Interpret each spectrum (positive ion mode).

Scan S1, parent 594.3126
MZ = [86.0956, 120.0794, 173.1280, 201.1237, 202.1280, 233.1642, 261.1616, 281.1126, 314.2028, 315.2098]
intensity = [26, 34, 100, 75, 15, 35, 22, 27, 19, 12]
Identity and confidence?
Best ion formula, uncertain: C28H44N5O9+. RT = 216 s.
Candidates for C28H43N5O9 [M+H]+, with the chance of each: CCC(C)C(NC(=O)C(NC(=O)C(N)C(C)O)C(C)C)C(=O)NC(Cc1ccccc1)C(=O)NC(CC(=O)O)C(=O)O (in silico): 0.09; CC(C)CC(NC(=O)C(NC(=O)C(N)CCC(=O)O)C(C)C)C(=O)NC(Cc1ccccc1)C(=O)NC(CO)C(=O)O: 0.03; other: 0.88
Assigned peaks: 86.0956: C5H12N+; 173.1280: C8H17N2O2+; 201.1237: C9H17N2O3+; 233.1642: C14H21N2O+; 261.1616: C15H21N2O2+; 281.1126: C13H17N2O5+; 314.2028: C10H28N5O6+; 315.2098: C24H27+

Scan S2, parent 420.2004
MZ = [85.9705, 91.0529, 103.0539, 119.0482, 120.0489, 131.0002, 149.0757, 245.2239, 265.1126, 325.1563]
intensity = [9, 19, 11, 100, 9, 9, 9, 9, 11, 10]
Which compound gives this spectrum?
Best ion formula, uncertain: C22H30NO7+. Another ion of the same compound would help confirm this. RT = 337 s.
Assigned peaks: 103.0539: C8H7+; 119.0482: C8H7O+

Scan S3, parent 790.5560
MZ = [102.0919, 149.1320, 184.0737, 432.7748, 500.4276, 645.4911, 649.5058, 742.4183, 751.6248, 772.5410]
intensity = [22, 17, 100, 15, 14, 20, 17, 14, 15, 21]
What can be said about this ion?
Best ion formula, uncertain: C42H81NO10P+. RT = 550 s.
Assigned peaks: 102.0919: C5H12NO+; 149.1320: C11H17+; 184.0737: C5H15NO4P+; 500.4276: C29H58NO5+; 649.5058: C39H69O7+ loss of C3H12NO3P

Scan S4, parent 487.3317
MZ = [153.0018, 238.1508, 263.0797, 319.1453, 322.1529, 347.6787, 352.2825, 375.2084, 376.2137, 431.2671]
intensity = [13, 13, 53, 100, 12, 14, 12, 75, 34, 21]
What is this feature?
Best ion formula, uncertain: C30H48O3P+. RT = 602 s

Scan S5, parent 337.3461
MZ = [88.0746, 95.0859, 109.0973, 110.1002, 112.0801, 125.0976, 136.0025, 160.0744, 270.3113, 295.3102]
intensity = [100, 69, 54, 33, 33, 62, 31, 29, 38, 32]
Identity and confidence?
Best ion formula, uncertain: C23H45O+. Another ion of the same compound would help confirm this. Much of the strong signal is not assigned to this ion. RT = 613 s

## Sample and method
MS platform: maXis
Study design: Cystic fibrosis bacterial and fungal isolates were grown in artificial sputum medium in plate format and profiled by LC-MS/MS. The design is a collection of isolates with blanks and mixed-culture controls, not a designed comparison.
Sample metadata: run type: blank
Title: CF Strains ASM Media
